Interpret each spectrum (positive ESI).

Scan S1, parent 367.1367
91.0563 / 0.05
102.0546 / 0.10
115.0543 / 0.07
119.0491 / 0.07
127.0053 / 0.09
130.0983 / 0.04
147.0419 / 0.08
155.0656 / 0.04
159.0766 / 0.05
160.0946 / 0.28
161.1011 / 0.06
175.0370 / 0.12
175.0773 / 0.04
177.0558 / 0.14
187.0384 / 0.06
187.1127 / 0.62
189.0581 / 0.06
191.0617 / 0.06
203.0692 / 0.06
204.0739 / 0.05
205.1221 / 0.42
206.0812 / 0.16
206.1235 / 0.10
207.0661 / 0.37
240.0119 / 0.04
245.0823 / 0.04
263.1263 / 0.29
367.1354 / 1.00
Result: Best ion formula, uncertain: C16H24NaO8+. RT 1.9 min.

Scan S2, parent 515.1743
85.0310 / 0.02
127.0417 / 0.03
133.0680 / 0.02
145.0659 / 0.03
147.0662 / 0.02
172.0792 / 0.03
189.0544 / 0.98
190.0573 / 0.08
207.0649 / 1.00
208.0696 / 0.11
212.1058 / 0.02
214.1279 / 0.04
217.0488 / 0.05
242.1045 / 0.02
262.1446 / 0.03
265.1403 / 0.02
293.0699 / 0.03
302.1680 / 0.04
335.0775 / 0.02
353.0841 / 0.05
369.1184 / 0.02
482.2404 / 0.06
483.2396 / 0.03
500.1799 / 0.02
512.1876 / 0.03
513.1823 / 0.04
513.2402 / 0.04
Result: Best ion formula, uncertain: C23H31O13+. This scan alone may not settle the call. RT 1.9 min.

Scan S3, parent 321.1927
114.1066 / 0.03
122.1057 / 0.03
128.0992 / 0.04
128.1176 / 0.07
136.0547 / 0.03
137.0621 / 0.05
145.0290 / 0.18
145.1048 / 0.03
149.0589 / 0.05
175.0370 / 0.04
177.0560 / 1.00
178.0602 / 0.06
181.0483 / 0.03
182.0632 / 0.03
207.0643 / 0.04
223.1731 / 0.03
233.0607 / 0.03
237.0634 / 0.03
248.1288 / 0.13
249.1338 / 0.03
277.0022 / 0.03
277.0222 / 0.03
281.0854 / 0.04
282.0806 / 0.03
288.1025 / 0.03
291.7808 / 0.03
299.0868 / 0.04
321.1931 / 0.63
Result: Likely formula C16H24N4O3 ([M+H]+, ion C16H25N4O3+). RT 1.9 min.
Possible structures for C16H24N4O3 [M+H]+ (probability): COc1cc(C=CC(=O)NCCCCCNC(=N)N)ccc1O (in silico) (0.15) | CNCCCCN=C(N)NC(=O)C=Cc1ccc(O)c(OC)c1 (0.04) | COc1cc(C=CC(=O)NCCCCN(C)C(=N)N)ccc1O (in silico) (0.03) | other (0.78)

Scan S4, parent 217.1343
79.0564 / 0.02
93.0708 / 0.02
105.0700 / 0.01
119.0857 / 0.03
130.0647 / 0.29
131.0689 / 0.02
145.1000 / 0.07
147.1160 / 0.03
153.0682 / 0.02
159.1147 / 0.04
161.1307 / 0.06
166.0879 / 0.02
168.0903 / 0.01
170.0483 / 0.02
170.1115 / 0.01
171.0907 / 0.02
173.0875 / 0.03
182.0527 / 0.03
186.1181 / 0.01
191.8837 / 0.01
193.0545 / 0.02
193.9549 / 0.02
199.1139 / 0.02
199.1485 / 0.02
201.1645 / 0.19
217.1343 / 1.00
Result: Likely formula C13H16N2O ([M+H]+, ion C13H17N2O+). RT 1.9 min.

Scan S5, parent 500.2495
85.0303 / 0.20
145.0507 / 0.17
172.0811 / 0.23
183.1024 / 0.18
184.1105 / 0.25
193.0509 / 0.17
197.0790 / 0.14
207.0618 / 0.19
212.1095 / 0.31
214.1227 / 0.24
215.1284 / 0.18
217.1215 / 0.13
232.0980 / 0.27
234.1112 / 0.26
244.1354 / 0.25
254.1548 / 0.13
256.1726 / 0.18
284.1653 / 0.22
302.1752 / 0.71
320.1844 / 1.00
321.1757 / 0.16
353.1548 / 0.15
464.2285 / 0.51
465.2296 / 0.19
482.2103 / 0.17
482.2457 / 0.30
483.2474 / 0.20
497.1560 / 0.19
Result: Best ion formula, uncertain: C24H38NO10+. RT 1.9 min.

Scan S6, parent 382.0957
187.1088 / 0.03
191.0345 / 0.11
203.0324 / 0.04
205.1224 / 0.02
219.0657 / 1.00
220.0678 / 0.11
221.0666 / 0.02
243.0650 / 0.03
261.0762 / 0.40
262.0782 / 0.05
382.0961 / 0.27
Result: Best ion formula, uncertain: C17H20NO7S+. RT 1.9 min.

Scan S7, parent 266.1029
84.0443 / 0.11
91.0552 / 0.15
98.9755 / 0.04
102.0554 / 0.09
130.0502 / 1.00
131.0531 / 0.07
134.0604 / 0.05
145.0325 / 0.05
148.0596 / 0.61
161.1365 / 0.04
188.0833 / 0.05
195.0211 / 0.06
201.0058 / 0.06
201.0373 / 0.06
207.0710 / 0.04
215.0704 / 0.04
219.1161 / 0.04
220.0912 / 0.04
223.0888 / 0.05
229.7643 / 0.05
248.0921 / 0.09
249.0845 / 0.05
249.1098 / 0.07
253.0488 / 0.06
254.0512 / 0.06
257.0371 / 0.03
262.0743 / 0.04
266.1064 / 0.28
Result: Likely formula C13H15NO5 ([M+H]+, ion C13H16NO5+). This scan alone may not settle the call. RT 2.0 min.
Possible structures for C13H15NO5 [M+H]+ (probability): N-Phenylacetylglutamic acid, O=C(O)CCC(NC(=O)Cc1ccccc1)C(=O)O (0.19) | CC(C(=O)O)C(NC(=O)Cc1ccccc1)C(=O)O (in silico) (0.04) | other (0.77)

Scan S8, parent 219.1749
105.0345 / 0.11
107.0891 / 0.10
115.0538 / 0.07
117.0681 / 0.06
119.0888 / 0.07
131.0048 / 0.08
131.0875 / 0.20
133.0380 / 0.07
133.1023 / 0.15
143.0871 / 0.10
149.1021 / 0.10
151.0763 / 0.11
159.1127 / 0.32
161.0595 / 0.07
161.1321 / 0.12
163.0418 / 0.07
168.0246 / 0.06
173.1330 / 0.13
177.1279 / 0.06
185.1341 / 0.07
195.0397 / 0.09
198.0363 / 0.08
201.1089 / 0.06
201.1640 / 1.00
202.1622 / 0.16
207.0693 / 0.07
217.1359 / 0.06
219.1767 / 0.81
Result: Precursor loses H2O to 201.1640, C2H6O to 173.1330. Fragments with one fitting formula: 173.1330 C13H17+, 161.1321 C12H17+. RT 2.0 min.

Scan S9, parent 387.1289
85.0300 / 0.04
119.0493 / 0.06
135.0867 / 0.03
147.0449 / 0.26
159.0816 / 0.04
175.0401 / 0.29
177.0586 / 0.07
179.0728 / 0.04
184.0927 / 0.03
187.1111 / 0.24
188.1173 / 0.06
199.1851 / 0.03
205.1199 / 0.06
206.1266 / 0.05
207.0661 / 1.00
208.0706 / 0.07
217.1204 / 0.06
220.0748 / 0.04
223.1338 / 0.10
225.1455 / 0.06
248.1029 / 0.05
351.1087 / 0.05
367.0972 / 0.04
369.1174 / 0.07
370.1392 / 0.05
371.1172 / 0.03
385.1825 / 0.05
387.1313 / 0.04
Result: [M+H]+ of C17H22O10; probably Sinapoylhexoside, COc1cc(C=CC(=O)OC2OC(CO)C(O)C(O)C2O)cc(OC)c1O or a near isomer. RT 2.0 min.
Possible structures for C17H22O10 [M+H]+ (probability): COc1cc(C=CC(=O)OCC2OC(O)C(O)C(O)C2O)cc(OC)c1O (0.11) | Sinapoylhexoside, COc1cc(C=CC(=O)OC2OC(CO)C(O)C(O)C2O)cc(OC)c1O (0.10) | other (0.79)

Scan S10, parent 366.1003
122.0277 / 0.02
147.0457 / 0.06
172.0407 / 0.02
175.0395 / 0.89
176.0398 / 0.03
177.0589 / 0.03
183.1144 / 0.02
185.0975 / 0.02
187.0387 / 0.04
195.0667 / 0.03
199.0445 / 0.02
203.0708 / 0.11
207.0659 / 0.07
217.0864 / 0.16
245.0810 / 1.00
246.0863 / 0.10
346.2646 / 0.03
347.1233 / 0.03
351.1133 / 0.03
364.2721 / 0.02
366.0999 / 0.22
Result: Best ion formula, uncertain: C17H20NO6S+. RT 2.0 min.

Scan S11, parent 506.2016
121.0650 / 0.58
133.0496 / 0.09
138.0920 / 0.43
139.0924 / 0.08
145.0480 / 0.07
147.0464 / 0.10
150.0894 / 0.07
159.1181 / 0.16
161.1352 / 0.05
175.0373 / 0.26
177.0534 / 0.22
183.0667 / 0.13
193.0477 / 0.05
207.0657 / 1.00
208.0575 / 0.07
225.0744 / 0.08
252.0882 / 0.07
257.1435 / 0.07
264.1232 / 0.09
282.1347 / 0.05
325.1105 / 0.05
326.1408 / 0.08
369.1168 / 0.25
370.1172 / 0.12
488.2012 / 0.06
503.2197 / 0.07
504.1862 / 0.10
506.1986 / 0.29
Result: Best ion formula, uncertain: C25H32NO10+. RT 2.0 min.

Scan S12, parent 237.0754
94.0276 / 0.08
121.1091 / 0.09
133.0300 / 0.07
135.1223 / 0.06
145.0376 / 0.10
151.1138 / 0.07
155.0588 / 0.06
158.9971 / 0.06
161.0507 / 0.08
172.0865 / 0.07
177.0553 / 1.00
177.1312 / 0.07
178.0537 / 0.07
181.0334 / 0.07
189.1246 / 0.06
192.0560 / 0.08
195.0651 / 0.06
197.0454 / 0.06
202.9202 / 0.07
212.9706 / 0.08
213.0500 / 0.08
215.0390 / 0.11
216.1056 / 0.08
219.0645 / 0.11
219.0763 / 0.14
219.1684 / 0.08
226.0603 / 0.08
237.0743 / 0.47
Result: Best ion formula, uncertain: C12H13O5+. RT 2.0 min.

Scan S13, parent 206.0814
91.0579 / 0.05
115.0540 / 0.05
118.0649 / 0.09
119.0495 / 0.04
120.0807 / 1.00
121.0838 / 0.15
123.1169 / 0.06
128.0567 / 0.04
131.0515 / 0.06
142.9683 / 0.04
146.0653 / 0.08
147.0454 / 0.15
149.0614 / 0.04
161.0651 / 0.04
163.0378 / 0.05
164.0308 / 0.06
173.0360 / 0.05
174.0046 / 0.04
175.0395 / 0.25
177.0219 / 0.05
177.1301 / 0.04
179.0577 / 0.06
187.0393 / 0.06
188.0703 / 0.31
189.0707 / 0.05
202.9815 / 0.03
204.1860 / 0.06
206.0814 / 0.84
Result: Tentatively 3-(2,3-dihydroindol-1-yl)-3-oxopropanoic acid, O=C(O)CC(=O)N1CCc2ccccc21 (C11H11NO3, [M+H]+). This scan alone may not settle the call. RT 2.0 min.
Possible structures for C11H11NO3 [M+H]+ (probability): 3-(2,3-dihydroindol-1-yl)-3-oxopropanoic acid, O=C(O)CC(=O)N1CCc2ccccc21 (0.56) | other (0.44)

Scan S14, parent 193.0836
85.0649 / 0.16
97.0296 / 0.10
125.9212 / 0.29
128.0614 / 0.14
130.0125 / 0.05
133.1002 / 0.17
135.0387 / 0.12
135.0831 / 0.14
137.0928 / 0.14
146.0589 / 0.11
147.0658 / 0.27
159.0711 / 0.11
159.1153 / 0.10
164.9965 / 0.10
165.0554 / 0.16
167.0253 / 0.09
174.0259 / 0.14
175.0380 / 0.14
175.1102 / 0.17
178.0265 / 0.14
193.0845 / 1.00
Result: Best ion formula, uncertain: C9H14NaO3+. This scan alone may not settle the call. RT 2.0 min.

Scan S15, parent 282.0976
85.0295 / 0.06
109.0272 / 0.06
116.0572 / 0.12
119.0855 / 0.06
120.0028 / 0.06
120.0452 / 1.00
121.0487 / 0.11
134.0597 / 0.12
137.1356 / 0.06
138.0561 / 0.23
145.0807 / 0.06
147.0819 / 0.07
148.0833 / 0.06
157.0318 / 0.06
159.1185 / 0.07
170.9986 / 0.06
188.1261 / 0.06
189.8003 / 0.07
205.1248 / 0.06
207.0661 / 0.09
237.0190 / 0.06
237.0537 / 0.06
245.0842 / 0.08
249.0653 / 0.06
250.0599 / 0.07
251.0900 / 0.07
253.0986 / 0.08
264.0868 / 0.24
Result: Best ion formula, uncertain: C13H16NO6+. RT 2.0 min.

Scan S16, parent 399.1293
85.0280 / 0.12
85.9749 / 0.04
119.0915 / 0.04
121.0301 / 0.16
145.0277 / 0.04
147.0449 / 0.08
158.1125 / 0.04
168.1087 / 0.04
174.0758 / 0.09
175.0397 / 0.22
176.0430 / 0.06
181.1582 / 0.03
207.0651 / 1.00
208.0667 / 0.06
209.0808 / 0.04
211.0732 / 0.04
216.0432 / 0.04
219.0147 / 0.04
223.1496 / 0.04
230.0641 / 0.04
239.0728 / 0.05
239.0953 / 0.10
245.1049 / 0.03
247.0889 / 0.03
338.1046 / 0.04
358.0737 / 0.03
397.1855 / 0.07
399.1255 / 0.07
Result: Likely formula C18H22O10 ([M+H]+, ion C18H23O10+). RT 2.1 min.
Possible structures for C18H22O10 [M+H]+ (probability): 3-O-sinapoylquinic acid, COc1cc(C=CC(=O)OC2CC(O)(C(=O)O)CC(O)C2O)cc(OC)c1O (0.38) | 4-Sinapoylquinic acid, COc1cc(C=CC(=O)OC2C(O)CC(O)(C(=O)O)CC2O)cc(OC)c1O (0.16) | COc1cc(C=CC(=O)OC2C(O)C(O)CC(O)C2C(=O)O)cc(OC)c1O (0.04) | other (0.42)

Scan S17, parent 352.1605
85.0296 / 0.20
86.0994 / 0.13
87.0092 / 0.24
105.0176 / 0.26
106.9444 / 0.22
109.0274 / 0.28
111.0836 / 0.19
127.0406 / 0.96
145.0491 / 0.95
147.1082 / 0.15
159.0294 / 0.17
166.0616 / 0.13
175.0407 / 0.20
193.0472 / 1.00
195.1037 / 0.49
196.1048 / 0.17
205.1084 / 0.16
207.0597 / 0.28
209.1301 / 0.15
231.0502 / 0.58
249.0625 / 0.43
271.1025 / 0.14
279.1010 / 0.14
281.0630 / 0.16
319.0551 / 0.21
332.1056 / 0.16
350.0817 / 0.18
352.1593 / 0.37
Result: The ion is C14H26NO9+. This scan alone may not settle the call. RT 2.1 min.

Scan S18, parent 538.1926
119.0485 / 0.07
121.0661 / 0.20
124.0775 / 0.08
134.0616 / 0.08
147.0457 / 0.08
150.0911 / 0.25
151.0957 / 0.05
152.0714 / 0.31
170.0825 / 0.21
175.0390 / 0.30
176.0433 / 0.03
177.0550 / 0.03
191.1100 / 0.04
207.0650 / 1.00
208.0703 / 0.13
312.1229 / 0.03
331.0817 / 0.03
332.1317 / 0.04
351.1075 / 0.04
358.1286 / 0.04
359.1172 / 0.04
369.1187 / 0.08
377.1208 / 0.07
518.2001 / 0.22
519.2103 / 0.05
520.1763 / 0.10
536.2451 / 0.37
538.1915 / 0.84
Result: Best ion formula, uncertain: C25H32NO12+. This scan alone may not settle the call. RT 2.1 min.

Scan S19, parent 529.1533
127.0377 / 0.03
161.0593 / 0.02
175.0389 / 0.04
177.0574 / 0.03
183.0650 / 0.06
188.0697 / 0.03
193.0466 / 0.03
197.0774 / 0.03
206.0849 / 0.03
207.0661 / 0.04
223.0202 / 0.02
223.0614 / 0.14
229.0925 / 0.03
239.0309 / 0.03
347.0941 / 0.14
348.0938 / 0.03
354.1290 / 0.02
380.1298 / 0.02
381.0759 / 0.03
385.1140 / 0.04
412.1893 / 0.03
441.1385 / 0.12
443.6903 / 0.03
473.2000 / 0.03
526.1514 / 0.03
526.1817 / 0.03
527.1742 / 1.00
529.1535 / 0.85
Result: Best ion formula, uncertain: C21H30NaO14+. RT 2.1 min.

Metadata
Organism or sample type: Citrus sinensis
Acquired on: maXis 4G
Preparation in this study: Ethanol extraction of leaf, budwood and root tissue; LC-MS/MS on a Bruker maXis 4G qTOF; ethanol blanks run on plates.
Run details: extract: ethanol; material: Leaf; genotype: rootstock Swingle; strain: Valencia scion; disease rating: 3; setting: orchard grove
Project: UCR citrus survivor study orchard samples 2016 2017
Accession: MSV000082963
